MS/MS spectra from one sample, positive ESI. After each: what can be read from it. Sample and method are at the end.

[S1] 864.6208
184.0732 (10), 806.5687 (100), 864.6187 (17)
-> Ion formula probably C46H88NO13+. What was isolated is the M+2 isotope of that ion. RT 6.0 min.

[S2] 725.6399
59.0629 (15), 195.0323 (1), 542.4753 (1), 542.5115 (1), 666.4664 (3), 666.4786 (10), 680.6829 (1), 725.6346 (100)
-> Ion formula probably C43H85N2O6+. This ion alone may not settle the call. RT 9.2 min.

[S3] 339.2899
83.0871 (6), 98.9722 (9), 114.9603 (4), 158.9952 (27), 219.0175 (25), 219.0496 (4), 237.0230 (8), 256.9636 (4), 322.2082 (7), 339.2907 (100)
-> The ion is C21H39O3+. Possibly formed in the source. RT 3.0 min.

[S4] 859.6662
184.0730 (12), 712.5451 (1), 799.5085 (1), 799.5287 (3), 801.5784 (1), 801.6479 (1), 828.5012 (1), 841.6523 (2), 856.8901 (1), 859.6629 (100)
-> Probably SM 46:7;O2, C51H91N2O6P, as [M+H]+. This scan alone may not settle the call. Estimated probability 0.74. RT 5.6 min.

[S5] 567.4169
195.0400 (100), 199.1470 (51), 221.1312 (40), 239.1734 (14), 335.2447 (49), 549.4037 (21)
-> Candidate ion formulas, none certain: C35H55N2O4+, score 0.31. RT 4.6 min.

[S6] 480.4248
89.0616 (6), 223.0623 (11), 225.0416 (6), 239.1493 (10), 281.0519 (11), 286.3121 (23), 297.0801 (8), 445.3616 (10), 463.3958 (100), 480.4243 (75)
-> Ion formula probably C26H58NO6+. This spectrum alone may not be enough to confirm it. RT 3.7 min.

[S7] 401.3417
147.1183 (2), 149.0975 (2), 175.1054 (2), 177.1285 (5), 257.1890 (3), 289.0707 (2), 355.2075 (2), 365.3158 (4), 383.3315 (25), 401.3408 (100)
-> Main product ions: 383.3315 C27H43O+, 257.1890 C18H25O+. Ion C27H45O2+, likely [M+H]+ of C27H44O2; structure open. Class: Steroids and steroid derivatives. Estimated probability 0.79. RT 3.9 min.
Ranked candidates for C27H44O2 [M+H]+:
alfacalcidol, C=C1C(=CC=C2CCCC3(C)C2CCC3C(C)CCCC(C)C)CC(O)CC1O, p=24%
cholesta-5,7-dien-3beta,25-diol, CC(CCCC(C)(C)O)C1CCC2C3=CC=C4CC(O)CCC4(C)C3CCC21C, p=5%
7-alpha-hydroxy-4-cholesten-3-one, CC(C)CCCC(C)C1CCC2C3C(O)CC4=CC(=O)CCC4(C)C3CCC12C, p=4%
not listed, p=67%

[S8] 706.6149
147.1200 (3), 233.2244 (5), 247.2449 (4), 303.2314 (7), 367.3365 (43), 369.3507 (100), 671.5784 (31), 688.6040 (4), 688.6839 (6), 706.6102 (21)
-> Fragment formulas: 671.5784 C47H75O2+, 369.3507 C27H45+, 367.3365 C27H43+, 303.2314 C20H31O2+. Probably CE 20:4;O, C47H76O3, as [M+NH4]+. Estimated probability 0.72. RT 9.3 min.

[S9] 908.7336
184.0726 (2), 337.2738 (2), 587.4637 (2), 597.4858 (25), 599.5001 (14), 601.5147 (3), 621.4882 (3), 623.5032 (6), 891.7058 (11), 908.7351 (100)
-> Ion C57H98NO7+, likely [M+NH4]+ of C57H94O7; structure open. Class: Glycerolipids. Estimated probability 0.96. RT 9.5 min.

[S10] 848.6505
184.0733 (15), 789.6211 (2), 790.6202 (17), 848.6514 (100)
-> A weak lead: PC O-40:3, C48H92NO7P, [M+Na]+. This ion alone may not settle the call. Estimated probability 0.58. RT 7.6 min.

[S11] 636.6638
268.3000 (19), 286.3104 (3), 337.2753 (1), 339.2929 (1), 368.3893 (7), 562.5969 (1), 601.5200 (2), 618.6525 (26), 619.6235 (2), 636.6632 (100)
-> Fragments: 618.6525 C42H84NO+, 368.3893 C24H50NO+, 286.3104 C18H40NO+, 268.3000 C18H38N+. [M+H]+ of C42H85NO2; a weak lead is N-[(2S,3R)-3-hydroxyoctadecan-2-yl]tetracosanamide, CCCCCCCCCCCCCCCCCCCCCCCC(=O)NC(C)C(O)CCCCCCCCCCCCCCC or something close to it. Estimated probability 0.53. RT 9.4 min.
Ranked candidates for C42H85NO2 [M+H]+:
N-[(2S,3R)-3-hydroxyoctadecan-2-yl]tetracosanamide, CCCCCCCCCCCCCCCCCCCCCCCC(=O)NC(C)C(O)CCCCCCCCCCCCCCC, p=53%
N-(1-hydroxyoctadecan-2-yl)tetracosanamide, CCCCCCCCCCCCCCCCCCCCCCCC(=O)NC(CO)CCCCCCCCCCCCCCCC, p=5%
not listed, p=42%

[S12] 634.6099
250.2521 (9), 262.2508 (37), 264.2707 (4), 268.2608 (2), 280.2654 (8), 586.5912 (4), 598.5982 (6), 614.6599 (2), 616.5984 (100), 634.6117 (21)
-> Ion C41H80NO3+, likely [M+H]+ of C41H79NO3; structure open. Class: Sphingolipids. This scan alone may not settle the call. Estimated probability 0.90. RT 8.4 min.

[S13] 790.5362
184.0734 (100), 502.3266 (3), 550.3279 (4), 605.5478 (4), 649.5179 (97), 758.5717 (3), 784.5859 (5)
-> Peaks explained: 605.5478 C39H73O4+, 550.3279 C30H49NO6P+, 184.0734 C5H15NO4P+. Ion formula probably C45H77NO8P+. Class: Glycerophospholipids. Estimated probability 0.89. RT 6.5 min.

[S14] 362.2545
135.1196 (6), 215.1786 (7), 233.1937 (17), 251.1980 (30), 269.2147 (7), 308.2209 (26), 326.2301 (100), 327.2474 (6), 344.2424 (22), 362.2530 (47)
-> Ion formula probably C18H36NO6+. This scan alone may not settle the call. RT 9.2 min.

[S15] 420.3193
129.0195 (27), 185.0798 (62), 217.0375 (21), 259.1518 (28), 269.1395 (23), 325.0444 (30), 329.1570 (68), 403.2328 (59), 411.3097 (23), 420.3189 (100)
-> No annotation. RT 8.2 min.

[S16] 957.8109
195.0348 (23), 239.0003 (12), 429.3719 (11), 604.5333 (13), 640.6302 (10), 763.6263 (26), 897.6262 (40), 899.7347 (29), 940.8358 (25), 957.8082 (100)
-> Fragments: 899.7347 C56H99O8+, 429.3719 C29H49O2+. Ion formula probably C60H109O8+. RT 9.3 min.

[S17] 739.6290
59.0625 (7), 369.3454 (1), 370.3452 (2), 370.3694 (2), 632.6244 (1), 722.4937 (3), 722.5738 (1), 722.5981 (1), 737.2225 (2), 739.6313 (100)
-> Ion formula probably C47H83N2O4+. This ion alone may not settle the call. RT 8.6 min.

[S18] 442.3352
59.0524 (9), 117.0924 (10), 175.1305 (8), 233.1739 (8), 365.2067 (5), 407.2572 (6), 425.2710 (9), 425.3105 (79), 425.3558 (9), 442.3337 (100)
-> Precursor loses NH3 to 425.3105. RT 9.0 min.

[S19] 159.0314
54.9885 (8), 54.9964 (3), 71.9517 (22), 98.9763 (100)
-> Likely inorganic or metal-containing ion. Estimated probability 0.80. RT 3.5 min.

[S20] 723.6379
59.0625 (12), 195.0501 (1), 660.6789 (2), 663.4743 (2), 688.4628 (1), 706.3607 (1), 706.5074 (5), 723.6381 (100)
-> Ion formula probably C47H83N2O3+. This ion alone may not settle the call. RT 9.3 min.

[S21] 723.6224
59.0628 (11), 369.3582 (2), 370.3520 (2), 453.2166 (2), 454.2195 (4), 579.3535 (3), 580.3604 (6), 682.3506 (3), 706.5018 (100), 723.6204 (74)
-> Ion formula probably C43H83N2O6+. This ion alone may not settle the call. RT 8.9 min.

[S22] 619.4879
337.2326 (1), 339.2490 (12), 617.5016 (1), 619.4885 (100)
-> Peaks explained: 339.2490 C18H36NaO4+, 337.2326 C18H34NaO4+. Ion formula probably C36H68NaO6+. Estimated probability 0.62. RT 3.3 min.

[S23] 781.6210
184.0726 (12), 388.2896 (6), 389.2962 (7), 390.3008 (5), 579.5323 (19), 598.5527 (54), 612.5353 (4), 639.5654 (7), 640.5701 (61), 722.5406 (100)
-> Fragments: 640.5701 C42H74NO3+, 390.3008 C24H40NO3+. The ion is C43H87N2NaO6P+. Class: Sphingolipids. Estimated probability 0.90. RT 7.4 min.

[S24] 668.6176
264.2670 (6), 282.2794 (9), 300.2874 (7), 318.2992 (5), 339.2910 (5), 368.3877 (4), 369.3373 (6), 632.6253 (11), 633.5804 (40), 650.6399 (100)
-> Assigned ions: 633.5804 C41H77O4+, 369.3373 C23H45O3+, 339.2910 C21H39O3+, 318.2992 C18H40NO3+, 282.2794 C18H36NO+, 264.2670 C18H34N+. The ion is C41H82NO5+. RT 8.7 min.

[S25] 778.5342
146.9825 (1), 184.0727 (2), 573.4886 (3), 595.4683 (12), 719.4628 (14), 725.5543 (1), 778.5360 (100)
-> Fragment formulas: 719.4628 C39H69NaO8P+, 146.9825 C2H5NaO4P+. Ion formula probably C42H78NNaO8P+. Class: Glycerophospholipids. Estimated probability 0.51. RT 5.9 min.

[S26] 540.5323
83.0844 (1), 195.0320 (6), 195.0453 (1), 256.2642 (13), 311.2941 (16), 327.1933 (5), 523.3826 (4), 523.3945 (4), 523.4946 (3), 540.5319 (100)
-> Ion formula probably C34H70NO3+. Estimated probability 0.74. RT 8.2 min.

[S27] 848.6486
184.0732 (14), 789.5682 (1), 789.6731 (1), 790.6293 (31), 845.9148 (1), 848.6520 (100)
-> Ion formula probably C50H91NO7P+. This scan alone may not settle the call. RT 7.9 min.

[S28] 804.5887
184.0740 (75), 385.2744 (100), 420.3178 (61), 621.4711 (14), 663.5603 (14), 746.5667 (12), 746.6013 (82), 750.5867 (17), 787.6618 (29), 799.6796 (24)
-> Fragments: 385.2744 C25H37O3+, 184.0740 C5H15NO4P+. The ion is C47H83NO7P+. RT 7.8 min.

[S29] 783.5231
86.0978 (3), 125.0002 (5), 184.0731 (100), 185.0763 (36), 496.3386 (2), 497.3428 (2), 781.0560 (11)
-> Probably PC 34:6;O, C42H72NO9P, as [M+NH4]+. Estimated probability 0.74. RT 6.3 min.

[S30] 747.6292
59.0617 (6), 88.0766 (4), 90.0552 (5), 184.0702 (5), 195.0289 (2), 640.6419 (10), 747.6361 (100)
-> Small ions: 90.0552 C3H8NO2+, 88.0766 C4H10NO+. RT 9.3 min.

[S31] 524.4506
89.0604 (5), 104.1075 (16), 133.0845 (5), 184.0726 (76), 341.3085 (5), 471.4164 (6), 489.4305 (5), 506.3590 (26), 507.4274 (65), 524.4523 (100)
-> Precursor loses NH3 to 507.4274. Small ions: 104.1075 C5H14NO+, 89.0604 C4H9O2+. RT 3.6 min.

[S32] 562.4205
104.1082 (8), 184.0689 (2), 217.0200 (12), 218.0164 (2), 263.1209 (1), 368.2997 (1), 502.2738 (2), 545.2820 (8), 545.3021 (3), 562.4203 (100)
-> Ion formula probably C30H61NO6P+. RT 3.3 min.

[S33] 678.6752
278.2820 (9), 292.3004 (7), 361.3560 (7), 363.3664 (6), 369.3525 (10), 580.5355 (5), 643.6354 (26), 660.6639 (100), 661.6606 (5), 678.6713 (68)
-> A weak lead: Cer 44:1;O2, C44H87NO3, [M+H]+. This scan alone may not settle the call. Estimated probability 0.61. RT 9.2 min.

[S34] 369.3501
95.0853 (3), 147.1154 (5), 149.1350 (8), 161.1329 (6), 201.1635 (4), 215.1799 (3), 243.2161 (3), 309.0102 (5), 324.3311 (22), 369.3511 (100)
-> Fragments: 215.1799 C16H23+, 201.1635 C15H21+, 161.1329 C12H17+, 95.0853 C7H11+. Ion formula probably C27H45+. RT 9.2 min.

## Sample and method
Sample origin: Homo sapiens
Material: serum
Treatment: aromatase inhibitor therapy
Method: positive mode
Time: 3 months
Clinical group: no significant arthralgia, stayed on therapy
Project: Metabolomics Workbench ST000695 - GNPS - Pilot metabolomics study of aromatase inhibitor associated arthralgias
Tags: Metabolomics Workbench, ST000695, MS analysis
